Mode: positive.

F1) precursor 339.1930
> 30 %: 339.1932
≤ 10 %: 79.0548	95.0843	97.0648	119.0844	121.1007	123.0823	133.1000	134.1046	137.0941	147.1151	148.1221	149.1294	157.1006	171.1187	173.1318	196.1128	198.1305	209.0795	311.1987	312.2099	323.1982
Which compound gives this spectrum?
Ion formula C20H28NaO3+; adduct and structure open. RT = 4.7 min

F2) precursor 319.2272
> 30 %: 95.0860 [C7H11+]	105.0697 [C8H9+]	107.0849 [C8H11+]	119.0851 [C9H11+]	121.1009 [C9H13+]	131.0850 [C10H11+]	133.1009 [C10H13+]	135.1165 [C10H15+]	145.1008 [C11H13+]	147.1169 [C11H15+]	149.1318 [C11H17+]	159.1170 [C12H15+]	161.1324 [C12H17+]	173.1324 [C13H17+]	175.1483 [C13H19+]	191.1425 [C13H19O+]	199.1486 [C15H19+]	201.1635 [C15H21+]	203.1435 [C14H19O+]	255.2106 [C19H27+]	273.2225	301.2159 [C20H29O2+]
Annotation?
C20H31O3+; most likely C20H30O3 as [M+H]+. No structure assigned. RT = 4.8 min.
Ranked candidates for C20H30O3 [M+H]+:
11% Isosteviol, CC12CCC3C(CCC4C(C)(C(=O)O)CCCC34C)(CC1=O)C2
4% Steviol, C=C1CC23CCC4C(C)(C(=O)O)CCCC4(C)C2CCC1(O)C3
85% none of these

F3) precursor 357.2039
> 30 %: 357.2046 [C20H30NaO4+ (precursor)]
10–30 %: 330.2444
≤ 10 %: 81.0713	95.0872	107.0855 [C8H11+]	109.1021	119.0856 [C9H11+]	123.0789	133.1014 [C10H13+]	135.0799 [C9H11O+]	137.0939 [C7H14NaO+]	139.0765	147.1172 [C11H15+]	157.0993	171.1154	173.1320 [C13H17+]	175.1478 [C13H19+]	245.1501 [C14H22NaO2+]	271.2039 [C17H28NaO+]	281.1909	299.1999 [C20H27O2+]	342.2448
Best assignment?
C20H30NaO4+; most likely C20H30O4 as [M+Na]+. No structure assigned. RT = 4.7 min

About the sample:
Source: Ochroconis constricta
Instrument: impact HD
Preparation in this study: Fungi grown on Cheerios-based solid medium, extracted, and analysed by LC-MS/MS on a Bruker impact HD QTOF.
This injection: material: fungal culture extract; medium: Cheerios-based medium
Title: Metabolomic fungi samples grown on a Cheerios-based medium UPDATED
Keywords: Metabolomic, fungi, Microbes, Cheerios
MassIVE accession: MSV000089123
